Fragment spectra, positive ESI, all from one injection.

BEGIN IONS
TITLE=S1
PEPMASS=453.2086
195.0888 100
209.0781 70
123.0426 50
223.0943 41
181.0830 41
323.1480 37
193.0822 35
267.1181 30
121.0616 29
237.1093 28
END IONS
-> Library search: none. Formula: undetermined. Elutes at 10.5 min.

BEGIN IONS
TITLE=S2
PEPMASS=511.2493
123.0416 100
209.0779 86
181.0826 55
237.1066 52
267.1184 52
195.0929 43
193.0830 41
223.0920 39
251.1237 37 C9H19N2O6+
197.0781 33
END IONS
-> Tentative composition C22H35N6O8+. The call may need more than this one scan. (p = 0.60). Elutes at 11.4 min.

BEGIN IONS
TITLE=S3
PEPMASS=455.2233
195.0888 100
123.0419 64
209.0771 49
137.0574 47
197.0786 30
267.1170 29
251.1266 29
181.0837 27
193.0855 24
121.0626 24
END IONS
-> Likely formula C21H36O9 ([M+Na]+, ion C21H36NaO9+). (p = 0.79). Elutes at 9.4 min.

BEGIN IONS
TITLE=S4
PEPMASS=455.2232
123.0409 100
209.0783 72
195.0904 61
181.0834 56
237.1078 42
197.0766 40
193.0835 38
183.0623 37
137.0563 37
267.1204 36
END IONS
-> Likely formula C21H36O9 ([M+Na]+, ion C21H36NaO9+). (p = 0.82). Elutes at 10.6 min.

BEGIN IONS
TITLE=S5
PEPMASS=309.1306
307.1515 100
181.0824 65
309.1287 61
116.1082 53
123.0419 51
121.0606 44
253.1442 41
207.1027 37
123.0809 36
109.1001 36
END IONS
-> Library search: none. Formula: undetermined. Low-mass fragments fit 123.0809 C8H11O+. Elutes at 9.0 min.

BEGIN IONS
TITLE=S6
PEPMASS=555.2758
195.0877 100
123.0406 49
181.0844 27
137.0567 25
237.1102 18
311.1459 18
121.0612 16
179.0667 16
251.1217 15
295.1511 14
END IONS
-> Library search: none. Formula: undetermined. Elutes at 9.1 min.

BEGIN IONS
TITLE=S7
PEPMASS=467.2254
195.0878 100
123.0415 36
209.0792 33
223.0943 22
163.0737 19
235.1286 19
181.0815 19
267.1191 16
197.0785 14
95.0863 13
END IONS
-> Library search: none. Formula: undetermined. Elutes at 9.3 min.

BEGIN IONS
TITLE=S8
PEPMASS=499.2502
195.0887 100
123.0411 57
181.0815 31
255.1198 30
137.0577 22
223.0930 20
193.0850 19
237.1101 18
209.0789 15
251.1260 15 C12H20NaO4+
END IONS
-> Tentative composition C23H40NaO10+. (p = 0.52). Elutes at 10.3 min.

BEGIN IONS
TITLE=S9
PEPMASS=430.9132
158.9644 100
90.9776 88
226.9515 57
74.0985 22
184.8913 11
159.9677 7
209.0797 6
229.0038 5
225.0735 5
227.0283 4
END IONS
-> Likely salt cluster ion: C6H6O12Na7+. (p = 0.84). Elutes at 12.2 min.

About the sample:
Species: Rattus sp.
Acquired on: maXis
Preparation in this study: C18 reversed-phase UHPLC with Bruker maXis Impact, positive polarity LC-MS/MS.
Extract: dilution 5X
Material: pelvic floor muscle
Data set: Rat Pelvic Floor Muscles Test Dataset Upload 2
